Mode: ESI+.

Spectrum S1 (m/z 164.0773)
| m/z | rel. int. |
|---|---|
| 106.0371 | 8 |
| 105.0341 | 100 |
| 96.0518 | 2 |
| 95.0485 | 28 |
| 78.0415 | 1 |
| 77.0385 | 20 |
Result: Ion formula probably C10H11O2+. What was isolated is the M+1 isotope of that ion. Confidence 0.86. It comes off at 4.6 min.

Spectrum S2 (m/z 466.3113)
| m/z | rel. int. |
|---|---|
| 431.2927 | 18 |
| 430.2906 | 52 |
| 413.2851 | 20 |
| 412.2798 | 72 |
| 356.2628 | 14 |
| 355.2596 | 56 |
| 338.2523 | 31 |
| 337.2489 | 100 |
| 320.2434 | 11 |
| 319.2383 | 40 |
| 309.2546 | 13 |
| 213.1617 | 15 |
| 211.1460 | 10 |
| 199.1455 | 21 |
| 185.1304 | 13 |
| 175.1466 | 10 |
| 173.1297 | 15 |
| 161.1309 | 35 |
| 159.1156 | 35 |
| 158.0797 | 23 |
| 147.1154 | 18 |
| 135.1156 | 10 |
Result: [M+H]+ of C26H43NO6; probably glycohyocholic acid, CC(CCC(=O)NCC(=O)O)C1CCC2C3C(O)C(O)C4CC(O)CCC4(C)C3CCC12C or a near isomer. Likely class: Steroids and steroid derivatives. A better scan would help confirm this. Confidence 0.76. It comes off at 4.6 min.
Peak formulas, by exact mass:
  430.2906 = C26H40NO4+ (2 H2O lost)
  355.2596 = C24H35O2+ (C2H9NO4 lost)
  337.2489 = C24H33O+ (C2H11NO5 lost)
  319.2383 = C24H31+ (C2H13NO6 lost)
  309.2546 = C23H33+ (C3H11NO6 lost)
  213.1617 = C16H21+
  211.1460 = C16H19+
  199.1455 = C15H19+
  185.1304 = C14H17+
  175.1466 = C13H19+
  161.1309 = C12H17+
  159.1156 = C12H15+
  158.0797 = C7H12NO3+
  147.1154 = C11H15+
  135.1156 = C10H15+
Possible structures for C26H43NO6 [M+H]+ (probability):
  glycohyocholic acid, CC(CCC(=O)NCC(=O)O)C1CCC2C3C(O)C(O)C4CC(O)CCC4(C)C3CCC12C 0.44
  CC(CCC(=O)NCC(=O)O)C1CCC2C3(O)CCC4CC(O)CCC4(C)C3CC(O)C12C 0.05
  CC(CCC(=O)NCC(=O)O)C1CCC2C3CC(O)C4(O)CC(O)CCC4(C)C3CCC12C 0.04
  other 0.47

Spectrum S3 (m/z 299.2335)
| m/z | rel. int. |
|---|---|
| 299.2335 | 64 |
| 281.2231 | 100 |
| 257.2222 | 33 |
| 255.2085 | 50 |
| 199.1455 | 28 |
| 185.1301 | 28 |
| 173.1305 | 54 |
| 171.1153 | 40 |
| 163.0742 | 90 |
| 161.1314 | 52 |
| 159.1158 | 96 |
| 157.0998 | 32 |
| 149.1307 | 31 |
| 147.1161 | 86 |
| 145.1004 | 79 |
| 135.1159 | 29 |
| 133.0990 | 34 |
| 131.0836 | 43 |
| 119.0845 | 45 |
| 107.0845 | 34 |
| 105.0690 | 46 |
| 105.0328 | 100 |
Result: Ion formula probably C21H31O+. Confidence 0.73. It comes off at 4.6 min.
Peak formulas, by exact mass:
  299.2335 = C21H31O+ precursor
  281.2231 = C21H29+ (H2O lost)
  255.2085 = C19H27+ (C2H4O lost)
  199.1455 = C15H19+ (C6H12O lost)
  185.1301 = C14H17+ (C7H14O lost)
  173.1305 = C13H17+ (C8H14O lost)
  171.1153 = C13H15+ (C8H16O lost)
  161.1314 = C12H17+ (C9H14O lost)
  159.1158 = C12H15+ (C9H16O lost)
  157.0998 = C12H13+ (C9H18O lost)
  149.1307 = C11H17+ (C10H14O lost)
  147.1161 = C11H15+ (C10H16O lost)
  145.1004 = C11H13+ (C10H18O lost)
  135.1159 = C10H15+ (C11H16O lost)
  133.0990 = C10H13+ (C11H18O lost)
  131.0836 = C10H11+ (C11H20O lost)
  119.0845 = C9H11+ (C12H20O lost)
  107.0845 = C8H11+ (C13H20O lost)
  105.0690 = C8H9+ (C13H22O lost)
  105.0328 = C7H5O+ (C14H26 lost)
Possible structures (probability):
  CC(=O)C1(O)CCC2C3CCC4CC(O)CCC4(C)C3CCC21C as [M+H-2H2O]+ 0.22
  5beta-pregnan-3,20-dione, CC(=O)C1CCC2C3CCC4CC(=O)CCC4(C)C3CCC12C as [M+H-H2O]+ 0.21
  CC(=O)C1(O)CCC2C3CCC4CCC=CC4(C)C3CCC21C as [M+H-H2O]+ 0.10
  other 0.47

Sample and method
Organism or sample type: Homo sapiens
Instrument: maXis
Preparation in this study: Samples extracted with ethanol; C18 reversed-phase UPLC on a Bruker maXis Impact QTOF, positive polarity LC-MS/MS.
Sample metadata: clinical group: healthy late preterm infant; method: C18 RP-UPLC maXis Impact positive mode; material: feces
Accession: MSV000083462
